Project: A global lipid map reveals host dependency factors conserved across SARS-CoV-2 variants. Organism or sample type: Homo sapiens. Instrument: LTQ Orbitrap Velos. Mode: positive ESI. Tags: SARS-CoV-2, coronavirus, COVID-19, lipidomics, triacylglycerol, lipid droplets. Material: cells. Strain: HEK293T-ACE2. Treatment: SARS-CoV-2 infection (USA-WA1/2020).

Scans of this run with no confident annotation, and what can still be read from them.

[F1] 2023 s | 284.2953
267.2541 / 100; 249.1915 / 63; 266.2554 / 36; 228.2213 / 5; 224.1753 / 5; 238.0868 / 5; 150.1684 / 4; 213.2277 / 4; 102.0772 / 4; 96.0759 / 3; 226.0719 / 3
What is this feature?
Ion formula probably C18H38NO+.

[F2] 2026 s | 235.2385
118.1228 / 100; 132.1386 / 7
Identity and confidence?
Ion formula probably C12H31N2O2+.
Annotated peaks: m/z 132.1386 C7H18NO+; m/z 118.1228 C6H16NO+

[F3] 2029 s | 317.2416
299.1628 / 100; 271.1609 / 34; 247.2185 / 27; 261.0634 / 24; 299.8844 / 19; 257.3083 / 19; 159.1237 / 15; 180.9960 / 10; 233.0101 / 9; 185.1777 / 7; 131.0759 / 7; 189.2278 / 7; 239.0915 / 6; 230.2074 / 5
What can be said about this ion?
Formula: undetermined. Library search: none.
